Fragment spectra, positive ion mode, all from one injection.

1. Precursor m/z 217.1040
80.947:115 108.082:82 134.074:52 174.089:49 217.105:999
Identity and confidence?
Likely inorganic or metal-containing ion. This scan alone may not settle the call. (p = 0.77). tR 725 s.

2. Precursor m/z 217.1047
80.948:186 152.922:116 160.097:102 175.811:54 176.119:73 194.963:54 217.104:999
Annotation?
Likely inorganic or metal-containing ion. This scan alone may not settle the call. (p = 0.78). tR 727 s.

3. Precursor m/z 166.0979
81.038:37 82.942:49 83.060:56[C4H7N2+] 107.058:37 123.091:88[C7H11N2+] 124.086:475[C6H10N3+] 149.090:51 151.006:51 166.097:999[C8H12N3O+ (precursor)]
Which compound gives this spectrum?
C8H12N3O+; most likely C8H11N3O as [M+H]+. No structure assigned. (p = 0.71). tR 727 s.
Possible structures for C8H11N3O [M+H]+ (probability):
  7% CC(=O)Nc1nc(N)ccc1C (in silico)
  3% CC(=O)Nc1ccc(C)c(N)n1 (in silico)
  3% CC(=O)Nc1cc(C)cc(N)n1 (in silico)
  87% something else

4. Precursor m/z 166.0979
96.926:50 116.972:37 119.108:58 124.086:520[C6H10N3+] 125.080:181 147.067:35 147.091:45 148.085:69[C8H10N3+] 150.092:45 166.099:999[C8H12N3O+ (precursor)]
Identity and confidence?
C8H12N3O+; most likely C8H11N3O as [M+H]+. No structure assigned. This scan alone may not settle the call. (p = 0.73). tR 728 s.

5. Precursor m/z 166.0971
83.058:31 84.043:40[C4H6NO+] 122.080:40 124.086:243[C6H10N3+] 125.087:103 126.067:38[C5H8N3O+] 149.081:47 149.929:30 150.051:33 166.098:999[C8H12N3O+ (precursor)]
Identity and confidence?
Best ion formula, uncertain: C8H12N3O+. This scan alone may not settle the call. (p = 0.73). tR 729 s.

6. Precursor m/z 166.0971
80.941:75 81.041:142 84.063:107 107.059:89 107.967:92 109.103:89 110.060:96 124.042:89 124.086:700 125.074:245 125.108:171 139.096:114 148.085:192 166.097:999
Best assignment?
Best ion formula, uncertain: C8H12N3O+. tR 731 s.

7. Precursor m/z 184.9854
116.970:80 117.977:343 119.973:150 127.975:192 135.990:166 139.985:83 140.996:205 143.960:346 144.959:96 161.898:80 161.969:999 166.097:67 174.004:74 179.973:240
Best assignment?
Likely inorganic or metal-containing ion. (p = 0.80). tR 732 s.

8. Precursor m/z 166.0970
108.078:72 109.001:68 121.970:37 122.058:82 123.079:65 124.086:447[C6H10N3+] 125.072:96[C6H9N2O+] 125.092:119 126.022:42 126.077:49 136.098:51 148.082:51 166.098:999[C8H12N3O+ (precursor)]
What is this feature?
C8H12N3O+; most likely C8H11N3O as [M+H]+. No structure assigned. This scan alone may not settle the call. (p = 0.76). tR 733 s.
Possible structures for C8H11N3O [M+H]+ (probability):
  7% N-(2,5-dimethylpyrimidin-4-yl)acetamide, CC(=O)Nc1nc(C)ncc1C (in silico)
  3% CC(=O)Nc1cnc(C)nc1C (in silico)
  3% CC(=O)Nc1nc(C)cnc1C (in silico)
  87% something else

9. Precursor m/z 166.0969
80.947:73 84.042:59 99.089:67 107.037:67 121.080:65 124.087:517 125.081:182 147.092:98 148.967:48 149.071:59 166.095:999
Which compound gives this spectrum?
Losses from the precursor: NH3 to 149.071, C2H2O to 124.087. tR 734 s.

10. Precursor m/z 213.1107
79.052:66 162.108:51 170.189:59 172.087:88[C10H10N3+] 174.101:77 195.112:66 213.112:999[C10H14N4Na+ (precursor)]
What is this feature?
C10H14N4Na+; most likely C10H14N4 as [M+Na]+. No structure assigned. (p = 0.74). tR 735 s.
Possible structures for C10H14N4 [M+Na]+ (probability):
  46% 6-pyrrolidin-1-ylpyridine-3-carboximidamide, N=C(N)c1ccc(N2CCCC2)nc1
  54% something else

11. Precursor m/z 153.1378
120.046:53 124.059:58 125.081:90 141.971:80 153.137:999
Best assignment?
Best ion formula, uncertain: C9H17N2+. This scan alone may not settle the call. tR 741 s.

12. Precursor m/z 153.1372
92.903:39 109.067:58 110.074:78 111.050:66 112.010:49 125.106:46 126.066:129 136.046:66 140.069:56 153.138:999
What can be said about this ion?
Best ion formula, uncertain: C9H17N2+. This scan alone may not settle the call. tR 742 s.

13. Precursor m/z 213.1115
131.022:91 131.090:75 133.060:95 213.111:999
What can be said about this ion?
Best ion formula, uncertain: C10H14N4Na+. This scan alone may not settle the call. tR 745 s.

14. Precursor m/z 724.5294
117.072:106 129.055:101[C6H9O3+] 266.289:166 337.280:173 361.274:628[C23H37O3+] 361.343:129[C25H45O+] 362.273:188 364.264:371[C25H34NO+] 542.493:111[C36H64NO2+] 583.501:208 584.503:203[C38H66NO3+] 685.436:220 721.458:131 724.530:999[C41H75NO7P+ (precursor)]
What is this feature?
Best ion formula, uncertain: C41H75NO7P+. Likely class: Glycerophospholipids. (p = 0.83). tR 745 s.

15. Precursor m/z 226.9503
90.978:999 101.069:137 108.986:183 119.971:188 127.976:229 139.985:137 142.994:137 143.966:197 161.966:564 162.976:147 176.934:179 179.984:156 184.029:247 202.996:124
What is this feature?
Likely inorganic or metal-containing ion. This scan alone may not settle the call. (p = 0.77). tR 747 s.

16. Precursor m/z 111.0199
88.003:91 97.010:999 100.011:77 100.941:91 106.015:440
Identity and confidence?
Best ion formula, uncertain: C2H8O3P+. This scan alone may not settle the call. Some main peaks are unassigned, so the spectrum may be mixed. tR 749 s.

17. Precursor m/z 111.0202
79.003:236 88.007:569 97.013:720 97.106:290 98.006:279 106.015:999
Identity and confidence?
The ion is C2H8O3P+. This scan alone may not settle the call. tR 751 s.

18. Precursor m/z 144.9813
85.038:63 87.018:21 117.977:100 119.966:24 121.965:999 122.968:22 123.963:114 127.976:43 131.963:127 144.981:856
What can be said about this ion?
Likely inorganic or metal-containing ion. (p = 0.80). tR 754 s.

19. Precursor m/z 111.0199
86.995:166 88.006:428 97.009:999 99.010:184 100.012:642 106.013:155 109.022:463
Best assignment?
The ion is C2H8O3P+. This scan alone may not settle the call. tR 754 s.

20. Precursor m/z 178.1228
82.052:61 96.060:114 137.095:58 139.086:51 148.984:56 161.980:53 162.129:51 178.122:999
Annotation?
Best ion formula, uncertain: C11H16NO+. tR 754 s.

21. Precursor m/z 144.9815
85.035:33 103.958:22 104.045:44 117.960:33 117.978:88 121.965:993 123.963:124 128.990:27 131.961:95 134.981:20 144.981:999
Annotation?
Likely inorganic or metal-containing ion. (p = 0.80). tR 755 s.

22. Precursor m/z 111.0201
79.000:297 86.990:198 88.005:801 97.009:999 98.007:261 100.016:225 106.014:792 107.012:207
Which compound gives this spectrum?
The ion is C2H8O3P+. This scan alone may not settle the call. tR 756 s.

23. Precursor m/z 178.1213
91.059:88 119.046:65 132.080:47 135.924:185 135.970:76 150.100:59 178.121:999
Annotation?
The ion is C11H16NO+. This scan alone may not settle the call. tR 757 s.

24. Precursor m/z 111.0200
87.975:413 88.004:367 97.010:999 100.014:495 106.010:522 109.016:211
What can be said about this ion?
The ion is C2H8O3P+. This scan alone may not settle the call. tR 758 s.

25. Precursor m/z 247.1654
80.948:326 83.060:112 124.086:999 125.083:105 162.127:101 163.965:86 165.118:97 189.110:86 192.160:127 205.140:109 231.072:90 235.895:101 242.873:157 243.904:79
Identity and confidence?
Best ion formula, uncertain: C11H23N2O4+. Some main peaks are unassigned, so the spectrum may be mixed. tR 758 s.

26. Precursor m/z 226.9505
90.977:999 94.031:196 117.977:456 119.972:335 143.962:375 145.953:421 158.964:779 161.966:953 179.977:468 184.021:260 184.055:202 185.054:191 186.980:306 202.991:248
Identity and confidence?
Likely inorganic or metal-containing ion. This scan alone may not settle the call. (p = 0.77). tR 759 s.

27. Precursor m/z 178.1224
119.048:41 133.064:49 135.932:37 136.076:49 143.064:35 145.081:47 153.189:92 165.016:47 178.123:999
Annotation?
C11H16NO+; most likely C11H15NO as [M+H]+. No structure assigned. tR 762 s.

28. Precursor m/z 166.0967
82.946:31 109.047:42 109.074:42 123.089:40 124.087:470[C6H10N3+] 125.084:228 126.064:45 139.078:49 139.123:42 147.953:47 150.064:77 164.120:50 166.096:999[C8H12N3O+ (precursor)]
Best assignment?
C8H12N3O+; most likely C8H11N3O as [M+H]+. No structure assigned. This scan alone may not settle the call. (p = 0.76). tR 764 s.
Possible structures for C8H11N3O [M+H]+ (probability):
  7% N-(2,5-dimethylpyrimidin-4-yl)acetamide, CC(=O)Nc1nc(C)ncc1C (in silico)
  3% CC(=O)Nc1cnc(C)nc1C (in silico)
  3% CC(=O)Nc1nc(C)cnc1C (in silico)
  87% something else

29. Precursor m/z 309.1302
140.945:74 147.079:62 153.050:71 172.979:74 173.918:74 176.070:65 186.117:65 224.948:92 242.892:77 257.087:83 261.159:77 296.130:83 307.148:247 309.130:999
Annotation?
Losses from the precursor: C6H10O5 to 147.079. tR 764 s.

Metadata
Mass spectrometer: maXis
Run type: pooled QC
Dataset: CalTech murine model autism study
MassIVE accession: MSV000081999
